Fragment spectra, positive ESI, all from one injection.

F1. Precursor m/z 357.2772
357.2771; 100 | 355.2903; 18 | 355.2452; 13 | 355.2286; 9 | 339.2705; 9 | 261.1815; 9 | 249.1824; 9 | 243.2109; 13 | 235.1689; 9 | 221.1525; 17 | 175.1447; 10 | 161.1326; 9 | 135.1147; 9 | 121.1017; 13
Ion formula C24H37O2+; adduct and structure open. A better scan would help confirm this. Eluted at 582 s.

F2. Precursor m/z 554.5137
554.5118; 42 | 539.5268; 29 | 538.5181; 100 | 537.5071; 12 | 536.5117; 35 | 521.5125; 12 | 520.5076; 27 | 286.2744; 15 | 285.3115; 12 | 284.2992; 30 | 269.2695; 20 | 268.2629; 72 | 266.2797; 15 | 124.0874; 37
Ion formula C34H68NO4+; adduct and structure open. Eluted at 566 s.

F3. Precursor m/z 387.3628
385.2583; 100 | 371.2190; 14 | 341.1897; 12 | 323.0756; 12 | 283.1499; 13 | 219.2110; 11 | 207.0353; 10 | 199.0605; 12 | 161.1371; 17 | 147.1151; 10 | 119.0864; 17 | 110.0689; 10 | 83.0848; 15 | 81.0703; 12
Tentative composition C27H47O+. A better scan would help confirm this. Eluted at 576 s.

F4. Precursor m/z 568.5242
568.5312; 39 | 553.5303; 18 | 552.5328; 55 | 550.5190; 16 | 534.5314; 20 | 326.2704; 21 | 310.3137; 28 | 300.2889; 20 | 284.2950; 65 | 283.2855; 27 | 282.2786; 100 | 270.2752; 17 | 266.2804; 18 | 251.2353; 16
Losses from the precursor: H2S to 534.5314. Eluted at 582 s.

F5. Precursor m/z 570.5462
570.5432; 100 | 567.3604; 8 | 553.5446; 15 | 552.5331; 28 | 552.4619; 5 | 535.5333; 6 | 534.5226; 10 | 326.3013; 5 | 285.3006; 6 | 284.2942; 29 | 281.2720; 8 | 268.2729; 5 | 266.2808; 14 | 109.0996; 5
Tentative composition C35H72NO4+. A better scan would help confirm this. Eluted at 573 s.

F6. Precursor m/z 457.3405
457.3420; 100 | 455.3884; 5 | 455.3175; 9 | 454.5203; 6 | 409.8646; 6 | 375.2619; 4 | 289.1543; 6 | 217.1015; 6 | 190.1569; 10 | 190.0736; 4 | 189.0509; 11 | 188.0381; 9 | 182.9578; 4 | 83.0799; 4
Tentative composition C28H45N2O3+. A better scan would help confirm this. Eluted at 563 s.

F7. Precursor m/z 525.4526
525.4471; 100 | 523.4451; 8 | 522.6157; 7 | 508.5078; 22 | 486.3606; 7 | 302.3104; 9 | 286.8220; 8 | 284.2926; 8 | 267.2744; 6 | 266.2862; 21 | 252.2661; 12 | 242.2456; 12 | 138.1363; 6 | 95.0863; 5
Unassigned. Eluted at 583 s.

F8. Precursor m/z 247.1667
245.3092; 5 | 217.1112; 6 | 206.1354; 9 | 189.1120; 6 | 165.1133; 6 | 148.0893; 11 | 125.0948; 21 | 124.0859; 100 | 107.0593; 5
Tentative composition C12H19N6+. A better scan would help confirm this. Eluted at 572 s.
Fragment ions: 107.0593 C6H7N2+; 124.0859 C6H10N3+; 165.1133 C8H13N4+; 189.1120 C10H13N4+

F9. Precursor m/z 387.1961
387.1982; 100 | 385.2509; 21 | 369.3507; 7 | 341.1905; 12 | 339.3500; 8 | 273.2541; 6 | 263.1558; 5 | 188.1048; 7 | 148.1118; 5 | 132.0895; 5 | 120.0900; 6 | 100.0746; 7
Losses from the precursor: CH2O2 to 341.1905. Low-mass fragments fit 148.1118 C10H14N+. Eluted at 579 s.

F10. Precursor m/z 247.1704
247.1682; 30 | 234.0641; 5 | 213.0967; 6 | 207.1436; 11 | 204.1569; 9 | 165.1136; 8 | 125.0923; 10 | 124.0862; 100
Tentative composition C16H23O2+. A better scan would help confirm this. Some main peaks are unassigned, so the spectrum may be mixed. Eluted at 575 s.

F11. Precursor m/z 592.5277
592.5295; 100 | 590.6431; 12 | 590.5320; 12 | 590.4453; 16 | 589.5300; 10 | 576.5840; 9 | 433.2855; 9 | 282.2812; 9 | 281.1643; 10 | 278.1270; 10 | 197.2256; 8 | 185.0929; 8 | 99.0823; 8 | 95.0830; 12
Tentative composition C37H70NO4+. A better scan would help confirm this. Eluted at 578 s.

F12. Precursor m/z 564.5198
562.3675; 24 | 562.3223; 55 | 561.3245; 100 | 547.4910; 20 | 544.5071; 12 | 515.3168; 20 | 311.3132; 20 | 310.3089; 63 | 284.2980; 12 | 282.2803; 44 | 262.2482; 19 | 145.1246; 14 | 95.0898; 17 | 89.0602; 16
Losses from the precursor: NH3 to 547.4910. Low-mass fragments fit 89.0602 C4H9O2+. Eluted at 577 s.

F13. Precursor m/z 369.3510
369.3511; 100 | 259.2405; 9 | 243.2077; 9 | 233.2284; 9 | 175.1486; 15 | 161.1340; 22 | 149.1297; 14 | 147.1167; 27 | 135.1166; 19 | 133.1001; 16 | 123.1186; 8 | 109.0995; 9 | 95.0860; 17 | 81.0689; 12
Ion formula C27H45+; adduct and structure open. Eluted at 576 s.

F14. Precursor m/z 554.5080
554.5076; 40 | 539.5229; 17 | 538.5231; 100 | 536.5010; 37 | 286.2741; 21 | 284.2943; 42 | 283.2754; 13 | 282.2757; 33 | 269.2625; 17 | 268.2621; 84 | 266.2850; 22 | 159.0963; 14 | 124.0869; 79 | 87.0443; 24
Low-mass fragments fit 87.0443 C4H7O2+. Eluted at 568 s.

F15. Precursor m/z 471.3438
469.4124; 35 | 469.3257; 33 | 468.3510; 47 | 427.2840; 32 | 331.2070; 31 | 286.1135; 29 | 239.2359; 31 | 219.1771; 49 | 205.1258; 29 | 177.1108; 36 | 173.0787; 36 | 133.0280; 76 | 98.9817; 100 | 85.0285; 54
Tentative composition C30H47O4+. A better scan would help confirm this. Eluted at 562 s.

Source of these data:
Species: Homo sapiens
Acquired on: maXis
Study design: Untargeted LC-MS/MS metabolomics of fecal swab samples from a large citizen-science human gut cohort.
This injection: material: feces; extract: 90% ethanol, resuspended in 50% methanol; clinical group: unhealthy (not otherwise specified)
Study: AmericanGut3K dataset
Keywords: Fecal
